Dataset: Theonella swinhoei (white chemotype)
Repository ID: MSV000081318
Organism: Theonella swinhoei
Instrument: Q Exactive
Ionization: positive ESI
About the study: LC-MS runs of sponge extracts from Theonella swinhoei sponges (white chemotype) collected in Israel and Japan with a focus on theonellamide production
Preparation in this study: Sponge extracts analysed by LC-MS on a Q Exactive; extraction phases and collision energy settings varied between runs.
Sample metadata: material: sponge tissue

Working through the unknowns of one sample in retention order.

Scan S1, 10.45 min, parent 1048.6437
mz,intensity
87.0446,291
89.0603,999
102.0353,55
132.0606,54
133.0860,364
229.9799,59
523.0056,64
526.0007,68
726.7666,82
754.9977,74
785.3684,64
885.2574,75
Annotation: Tentatively OCCOCCOCCOCCOCCOCCOCCOCCOCCOCCOCCOCCOCCOCCOCCOCCOCCOCCOCCOCCOCCOCCOCCO (C46H94O24, [M+NH4]+).
Peak formulas, by exact mass: 133.0860 C6H13O3+; 89.0603 C4H9O2+; 87.0446 C4H7O2+
Possible structures for C46H94O24 [M+NH4]+ (probability): OCCOCCOCCOCCOCCOCCOCCOCCOCCOCCOCCOCCOCCOCCOCCOCCOCCOCCOCCOCCOCCOCCOCCO, p=0.63; none of these, p=0.37

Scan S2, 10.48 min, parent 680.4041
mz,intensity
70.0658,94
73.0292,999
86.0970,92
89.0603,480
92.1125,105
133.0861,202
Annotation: Likely formula C29H58O16 ([M+NH4]+, ion C29H62NO16+). Likely class: Carboxylic acids and derivatives.
Peak formulas, by exact mass: 133.0861 C6H13O3+; 89.0603 C4H9O2+; 73.0292 C3H5O2+
Possible structures for C29H58O16 [M+NH4]+ (probability): O=COCCOCCOCCOCCOCCOCCOCCOCCOCCOCCOCCOCCOCCOCCO (in silico), p=0.18; O=C(O)CCOCCOCCOCCOCCOCCOCCOCCOCCOCCOCCOCCOCCOCCO, p=0.07; COC(=O)COCCOCCOCCOCCOCCOCCOCCOCCOCCOCCOCCOCCOCCO, p=0.04; none of these, p=0.71

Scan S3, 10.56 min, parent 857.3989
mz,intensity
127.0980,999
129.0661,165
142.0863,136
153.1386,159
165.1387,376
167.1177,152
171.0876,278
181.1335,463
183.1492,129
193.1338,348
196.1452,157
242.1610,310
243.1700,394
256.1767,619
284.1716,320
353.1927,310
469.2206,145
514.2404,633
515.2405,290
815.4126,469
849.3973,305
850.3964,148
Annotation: By mass alone: 171.0876 C6H11N4O2+, 165.1387 C10H17N2+, 153.1386 C9H17N2+, 129.0661 C5H9N2O2+, 127.0980 C5H11N4+.

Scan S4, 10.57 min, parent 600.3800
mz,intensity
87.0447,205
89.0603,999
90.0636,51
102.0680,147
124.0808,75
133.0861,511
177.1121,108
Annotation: By mass alone: 89.0603 C4H9O2+, 87.0447 C4H7O2+. Possible markers: 89.0603 (polyethylene glycol unit).

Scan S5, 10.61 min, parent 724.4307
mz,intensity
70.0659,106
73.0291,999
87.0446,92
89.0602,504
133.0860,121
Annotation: Likely formula C31H62O17 ([M+NH4]+, ion C31H66NO17+). Likely class: Carboxylic acids and derivatives.
Peak formulas, by exact mass: 133.0860 C6H13O3+; 89.0602 C4H9O2+; 87.0446 C4H7O2+; 73.0291 C3H5O2+
Possible structures for C31H62O17 [M+NH4]+ (probability): O=C(O)CCOCCOCCOCCOCCOCCOCCOCCOCCOCCOCCOCCOCCOCCOCCO, p=0.15; O=COCCOCCOCCOCCOCCOCCOCCOCCOCCOCCOCCOCCOCCOCCOCCO (in silico), p=0.10; COC(=O)COCCOCCOCCOCCOCCOCCOCCOCCOCCOCCOCCOCCOCCOCCO, p=0.08; none of these, p=0.67

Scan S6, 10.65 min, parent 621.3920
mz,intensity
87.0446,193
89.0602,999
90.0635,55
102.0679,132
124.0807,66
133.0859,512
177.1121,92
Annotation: By mass alone: 89.0602 C4H9O2+, 87.0446 C4H7O2+. Possible markers: 89.0602 (polyethylene glycol unit).

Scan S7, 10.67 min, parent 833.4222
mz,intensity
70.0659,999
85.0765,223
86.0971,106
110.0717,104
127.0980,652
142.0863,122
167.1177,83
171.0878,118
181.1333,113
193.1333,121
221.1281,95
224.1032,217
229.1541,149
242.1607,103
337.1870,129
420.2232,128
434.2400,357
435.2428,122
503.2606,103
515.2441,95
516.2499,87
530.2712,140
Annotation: By mass alone: 171.0878 C6H11N4O2+, 127.0980 C5H11N4+, 110.0717 C5H8N3+, 86.0971 C5H12N+, 85.0765 C4H9N2+, 70.0659 C4H8N+. Possible markers: 70.0659 (proline immonium).

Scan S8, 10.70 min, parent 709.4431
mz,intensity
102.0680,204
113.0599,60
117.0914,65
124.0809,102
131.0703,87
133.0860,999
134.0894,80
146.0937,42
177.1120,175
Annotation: By mass alone: 117.0914 C6H13O2+, 113.0599 C6H9O2+.

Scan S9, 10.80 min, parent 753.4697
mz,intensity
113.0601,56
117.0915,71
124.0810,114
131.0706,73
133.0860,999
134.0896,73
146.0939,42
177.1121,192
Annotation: By mass alone: 131.0706 C6H11O3+, 117.0915 C6H13O2+, 113.0601 C6H9O2+.

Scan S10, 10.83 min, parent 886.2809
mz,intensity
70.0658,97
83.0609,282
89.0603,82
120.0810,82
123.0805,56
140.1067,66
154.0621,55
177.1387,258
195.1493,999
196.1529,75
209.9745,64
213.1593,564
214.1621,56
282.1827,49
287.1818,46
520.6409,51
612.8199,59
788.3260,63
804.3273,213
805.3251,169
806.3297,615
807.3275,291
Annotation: Neutral losses: SO3 to 806.3297. By mass alone: 120.0810 C8H10N+, 89.0603 C4H9O2+, 83.0609 C4H7N2+, 70.0658 C4H8N+.

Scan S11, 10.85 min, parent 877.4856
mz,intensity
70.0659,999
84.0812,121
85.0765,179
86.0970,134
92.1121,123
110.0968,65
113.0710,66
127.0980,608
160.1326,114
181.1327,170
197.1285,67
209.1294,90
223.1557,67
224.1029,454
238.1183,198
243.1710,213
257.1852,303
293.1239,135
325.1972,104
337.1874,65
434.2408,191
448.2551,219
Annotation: By mass alone: 127.0980 C5H11N4+, 113.0710 C5H9N2O+, 110.0968 C7H12N+, 86.0970 C5H12N+, 85.0765 C4H9N2+, 84.0812 C5H10N+, 70.0659 C4H8N+. Possible markers: 70.0659 (proline immonium).

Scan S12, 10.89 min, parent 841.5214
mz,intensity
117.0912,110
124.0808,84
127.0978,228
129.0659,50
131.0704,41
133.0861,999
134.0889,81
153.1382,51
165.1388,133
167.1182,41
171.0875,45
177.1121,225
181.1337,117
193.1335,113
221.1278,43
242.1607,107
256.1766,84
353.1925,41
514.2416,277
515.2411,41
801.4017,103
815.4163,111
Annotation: By mass alone: 165.1388 C10H17N2+, 129.0659 C5H9N2O2+, 127.0978 C5H11N4+.

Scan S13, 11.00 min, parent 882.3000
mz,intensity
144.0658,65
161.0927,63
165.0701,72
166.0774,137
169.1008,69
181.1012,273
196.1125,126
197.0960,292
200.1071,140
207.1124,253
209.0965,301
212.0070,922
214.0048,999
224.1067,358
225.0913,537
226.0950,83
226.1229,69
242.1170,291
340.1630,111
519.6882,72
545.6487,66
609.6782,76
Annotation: By mass alone: 161.0927 C6H13N2O3+, 144.0658 C6H10NO3+.

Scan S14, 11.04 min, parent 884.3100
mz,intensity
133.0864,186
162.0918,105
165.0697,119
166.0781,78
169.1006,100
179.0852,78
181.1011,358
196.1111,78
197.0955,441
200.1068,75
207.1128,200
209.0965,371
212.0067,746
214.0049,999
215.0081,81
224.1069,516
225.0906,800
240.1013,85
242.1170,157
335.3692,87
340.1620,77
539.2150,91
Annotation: By mass alone: 133.0864 C6H13O3+. Possible markers: 133.0864 (polyethylene glycol unit).

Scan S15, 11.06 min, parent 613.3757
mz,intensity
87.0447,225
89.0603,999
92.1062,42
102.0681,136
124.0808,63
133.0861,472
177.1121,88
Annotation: By mass alone: 89.0603 C4H9O2+, 87.0447 C4H7O2+. Possible markers: 89.0603 (polyethylene glycol unit).

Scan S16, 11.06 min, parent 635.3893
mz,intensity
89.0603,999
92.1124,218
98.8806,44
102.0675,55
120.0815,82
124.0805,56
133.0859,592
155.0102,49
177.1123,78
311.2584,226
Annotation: By mass alone: 120.0815 C8H10N+, 89.0603 C4H9O2+. Possible markers: 89.0603 (polyethylene glycol unit). Candidate ion formulas, none certain: C34H55N2O9+ (score 0.16, explains 70%).

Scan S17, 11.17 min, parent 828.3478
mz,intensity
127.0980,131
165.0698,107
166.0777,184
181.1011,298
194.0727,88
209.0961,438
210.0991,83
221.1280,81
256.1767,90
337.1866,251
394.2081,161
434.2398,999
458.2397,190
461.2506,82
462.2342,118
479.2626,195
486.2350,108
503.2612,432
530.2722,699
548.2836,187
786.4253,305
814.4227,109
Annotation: By mass alone: 127.0980 C5H11N4+.

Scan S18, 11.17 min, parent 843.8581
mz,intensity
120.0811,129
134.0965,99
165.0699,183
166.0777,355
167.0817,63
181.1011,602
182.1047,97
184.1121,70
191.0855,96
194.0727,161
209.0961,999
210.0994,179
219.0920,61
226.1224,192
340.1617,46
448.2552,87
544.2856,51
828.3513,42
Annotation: By mass alone: 134.0965 C9H12N+, 120.0811 C8H10N+.

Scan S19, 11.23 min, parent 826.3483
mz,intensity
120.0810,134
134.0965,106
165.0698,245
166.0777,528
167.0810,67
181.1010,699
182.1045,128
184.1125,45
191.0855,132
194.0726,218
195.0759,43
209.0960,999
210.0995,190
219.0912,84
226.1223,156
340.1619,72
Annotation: By mass alone: 134.0965 C9H12N+, 120.0810 C8H10N+.

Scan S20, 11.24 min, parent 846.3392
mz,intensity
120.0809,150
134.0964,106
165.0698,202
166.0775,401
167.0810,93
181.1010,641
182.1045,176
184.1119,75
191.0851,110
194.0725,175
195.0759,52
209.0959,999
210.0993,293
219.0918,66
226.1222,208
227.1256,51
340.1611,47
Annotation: By mass alone: 134.0964 C9H12N+, 120.0809 C8H10N+. Possible markers: 120.0809 (phenylalanine immonium).

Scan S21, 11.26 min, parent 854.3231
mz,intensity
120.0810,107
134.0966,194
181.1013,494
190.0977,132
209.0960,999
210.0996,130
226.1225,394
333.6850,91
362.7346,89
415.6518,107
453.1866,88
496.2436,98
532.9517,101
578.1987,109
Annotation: By mass alone: 134.0966 C9H12N+, 120.0810 C8H10N+.

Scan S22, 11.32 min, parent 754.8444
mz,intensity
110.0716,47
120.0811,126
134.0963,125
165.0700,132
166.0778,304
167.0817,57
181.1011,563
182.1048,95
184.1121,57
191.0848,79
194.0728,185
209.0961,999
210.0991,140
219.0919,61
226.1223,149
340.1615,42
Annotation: By mass alone: 134.0963 C9H12N+, 120.0811 C8H10N+.
